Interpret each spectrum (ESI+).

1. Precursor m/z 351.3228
239.2603:999 333.3987:212 127.0690:131 295.2869:43[C17H35N4+ (loss of C2H4N2)]
-> C19H39N6+; most likely C19H38N6 as [M+H]+. No structure assigned. A better scan would help confirm this. RT = 1381 s.
Chance of each structure for C19H38N6 [M+H]+: CC(C)(C)CC(C)(C)Nc1nc(N)nc(NC(C)(C)CC(C)(C)C)n1 (in silico) 0.13; other 0.87

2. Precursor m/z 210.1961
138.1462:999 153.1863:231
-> Composition C12H24N3+; not identified further. A better scan would help confirm this. Some main peaks are unassigned, so the spectrum may be mixed. RT = 1381 s

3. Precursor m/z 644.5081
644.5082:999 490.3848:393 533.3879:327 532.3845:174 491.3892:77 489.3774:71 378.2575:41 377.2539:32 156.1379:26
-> Likely inorganic or metal-containing ion. A better scan would help confirm this. RT = 1381 s

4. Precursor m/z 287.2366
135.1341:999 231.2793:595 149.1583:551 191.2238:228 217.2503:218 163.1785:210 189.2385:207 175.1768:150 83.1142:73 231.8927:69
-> Composition C20H31O+; not identified further. A better scan would help confirm this. Some main peaks are unassigned, so the spectrum may be mixed. RT = 1388 s

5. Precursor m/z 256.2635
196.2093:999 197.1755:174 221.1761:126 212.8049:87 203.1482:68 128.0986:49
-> Best ion formula, uncertain: C16H34NO+. A better scan would help confirm this. RT = 1391 s

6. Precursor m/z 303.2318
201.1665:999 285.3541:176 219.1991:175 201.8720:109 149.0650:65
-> Best ion formula, uncertain: C20H31O2+. A better scan would help confirm this. Some main peaks are unassigned, so the spectrum may be mixed. RT = 1391 s

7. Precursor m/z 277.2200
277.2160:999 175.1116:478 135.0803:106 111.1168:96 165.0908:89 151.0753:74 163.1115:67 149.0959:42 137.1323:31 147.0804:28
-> Formula: undetermined. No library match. RT = 1394 s

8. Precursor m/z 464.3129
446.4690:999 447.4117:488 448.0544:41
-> Composition C23H47NO6P+; not identified further. A better scan would help confirm this. Some main peaks are unassigned, so the spectrum may be mixed. RT = 1395 s

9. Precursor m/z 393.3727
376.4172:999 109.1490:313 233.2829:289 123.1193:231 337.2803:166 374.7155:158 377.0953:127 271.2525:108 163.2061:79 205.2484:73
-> Best ion formula, uncertain: C26H49O2+. A better scan would help confirm this. Some main peaks are unassigned, so the spectrum may be mixed. RT = 1400 s

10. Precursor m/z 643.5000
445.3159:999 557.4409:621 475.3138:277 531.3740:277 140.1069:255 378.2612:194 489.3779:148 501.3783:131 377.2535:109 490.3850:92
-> Likely inorganic or metal-containing ion. A better scan would help confirm this. RT = 1404 s

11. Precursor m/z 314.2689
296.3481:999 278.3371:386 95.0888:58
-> Best ion formula, uncertain: C18H36NO3+. A better scan would help confirm this. Some main peaks are unassigned, so the spectrum may be mixed. RT = 1405 s

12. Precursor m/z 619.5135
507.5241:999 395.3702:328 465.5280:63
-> Likely inorganic or metal-containing ion. A better scan would help confirm this. RT = 1407 s

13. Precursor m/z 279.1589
205.1229:999[C13H17O2+ (loss of C3H6O2)] 149.1532:154 206.0275:63
-> Best ion formula, uncertain: C16H23O4+. RT = 1407 s

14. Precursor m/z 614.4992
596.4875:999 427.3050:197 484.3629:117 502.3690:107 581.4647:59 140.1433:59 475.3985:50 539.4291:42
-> Neutral losses: H2O to 596.4875. By mass alone: 140.1433 C9H18N+. Formula: undetermined. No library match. RT = 1417 s

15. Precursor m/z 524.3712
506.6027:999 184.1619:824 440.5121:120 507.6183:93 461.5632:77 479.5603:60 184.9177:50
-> Best ion formula, uncertain: C26H55NO7P+. A better scan would help confirm this. Some main peaks are unassigned, so the spectrum may be mixed. RT = 1423 s

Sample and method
Sample origin: Homo sapiens
Mass spectrometer: LTQ Orbitrap Velos
Preparation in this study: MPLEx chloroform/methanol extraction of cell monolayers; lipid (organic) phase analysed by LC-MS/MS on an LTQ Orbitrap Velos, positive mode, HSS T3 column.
Run details: method: lipidomics LC-MS/MS positive mode, HSS T3 column, LTQ Orbitrap Velos; treatment: icMERS-CoV infection; material: primary human airway epithelial cells; time: 24 h
Study: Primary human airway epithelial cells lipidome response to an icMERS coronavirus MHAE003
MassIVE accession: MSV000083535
